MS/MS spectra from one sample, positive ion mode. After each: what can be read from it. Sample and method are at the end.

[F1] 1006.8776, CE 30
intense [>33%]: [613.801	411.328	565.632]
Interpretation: Tentative composition C65H116NO6+. This scan alone may not settle the call. Retention time: 21.4 min.

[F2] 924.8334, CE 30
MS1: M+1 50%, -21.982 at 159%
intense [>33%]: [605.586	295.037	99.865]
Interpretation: Tentative composition C58H111NNaO5+. This ion alone may not settle the call. Retention time: 21.4 min.

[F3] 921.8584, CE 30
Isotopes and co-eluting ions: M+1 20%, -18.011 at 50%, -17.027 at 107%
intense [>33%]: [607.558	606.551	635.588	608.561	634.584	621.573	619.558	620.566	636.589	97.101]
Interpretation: Ion formula C57H113N2O6+; adduct and structure open. This ion alone may not settle the call. Retention time: 21.5 min.

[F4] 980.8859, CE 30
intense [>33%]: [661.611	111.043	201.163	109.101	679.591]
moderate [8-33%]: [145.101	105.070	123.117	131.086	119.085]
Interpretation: Ion formula C60H118NO8+; adduct and structure open. This scan alone may not settle the call. The spectrum may be mixed. Retention time: 21.4 min.

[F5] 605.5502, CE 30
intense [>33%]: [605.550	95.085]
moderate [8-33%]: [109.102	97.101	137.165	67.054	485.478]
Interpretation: Tentative composition C39H73O4+. Retention time: 21.4 min.

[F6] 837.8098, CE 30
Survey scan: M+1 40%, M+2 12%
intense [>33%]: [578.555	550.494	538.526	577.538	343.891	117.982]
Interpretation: Tentative composition C53H106NO5+. What was isolated is the M+1 isotope of that ion. Retention time: 21.5 min.

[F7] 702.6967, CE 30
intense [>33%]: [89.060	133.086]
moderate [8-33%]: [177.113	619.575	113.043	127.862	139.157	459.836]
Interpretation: Small ions: 133.086 C6H13O3+, 89.060 C4H9O2+. No formula scored well. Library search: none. The spectrum may be mixed. Retention time: 21.5 min.

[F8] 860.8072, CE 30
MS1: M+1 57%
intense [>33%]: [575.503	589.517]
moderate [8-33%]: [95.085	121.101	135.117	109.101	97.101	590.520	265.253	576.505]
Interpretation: Likely formula C55H102O5 ([M+NH4]+, ion C55H106NO5+). Retention time: 21.4 min.

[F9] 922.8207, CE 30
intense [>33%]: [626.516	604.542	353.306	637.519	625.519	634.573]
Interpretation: Tentative composition C58H109NNaO5+. This ion alone may not settle the call. The spectrum may be mixed. Retention time: 21.4 min.

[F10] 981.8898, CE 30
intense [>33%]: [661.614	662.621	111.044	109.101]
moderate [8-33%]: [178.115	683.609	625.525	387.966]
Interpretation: [M+NH4]+ of C60H114O8; a weak lead is CCCCCCCCCCCCCCCCCC(=O)OCC(O)C1OCC(OC(=O)CCCCCCCCCCCCCCCCC)C1OC(=O)CCCCCCCCCCCCCCCCC or something close to it. What was isolated is the M+1 isotope of that ion. The spectrum may be mixed. Retention time: 21.4 min.

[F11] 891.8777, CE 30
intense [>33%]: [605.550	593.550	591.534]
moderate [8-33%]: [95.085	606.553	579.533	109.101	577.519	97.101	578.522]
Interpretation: Small ions: 109.101 C8H13+, 97.101 C7H13+, 95.085 C7H11+. No formula scored well. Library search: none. Retention time: 21.4 min.

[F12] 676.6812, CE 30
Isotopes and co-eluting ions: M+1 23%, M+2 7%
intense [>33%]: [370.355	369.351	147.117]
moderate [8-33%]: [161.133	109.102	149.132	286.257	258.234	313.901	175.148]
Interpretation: Small ions: 161.133 C12H17+, 149.132 C11H17+, 147.117 C11H15+. No formula scored well. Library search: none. Retention time: 21.5 min.

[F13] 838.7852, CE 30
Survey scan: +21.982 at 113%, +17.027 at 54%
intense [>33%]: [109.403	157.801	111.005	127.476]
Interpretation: Tentative composition C52H104NO6+. This scan alone may not settle the call. Some main peaks are unassigned, so the spectrum may be mixed. Retention time: 21.4 min.

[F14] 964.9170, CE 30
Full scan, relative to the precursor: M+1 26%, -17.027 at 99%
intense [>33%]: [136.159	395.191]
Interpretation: Tentative composition C61H120NO6+. What was isolated is the M+2 isotope of that ion. Retention time: 21.4 min.

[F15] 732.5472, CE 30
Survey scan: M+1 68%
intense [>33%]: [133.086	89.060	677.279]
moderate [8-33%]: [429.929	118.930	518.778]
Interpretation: Assigned ions: 133.086 C6H13O3+, 89.060 C4H9O2+. Tentative composition C36H78NO13+. Retention time: 21.4 min.
Candidates for C36H74O13 [M+NH4]+, with the chance of each: CCCCCCCCCCCCOCCOCCOCCOCCOCCOCCOCCOCCOCCOCCOCCOCCO: 0.22 | something else: 0.78

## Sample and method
Mass spectrometer: Thermo Orbitrap ID-X Tribrid
Method: positive mode lipidomics, C18
Run type: pooled QC
This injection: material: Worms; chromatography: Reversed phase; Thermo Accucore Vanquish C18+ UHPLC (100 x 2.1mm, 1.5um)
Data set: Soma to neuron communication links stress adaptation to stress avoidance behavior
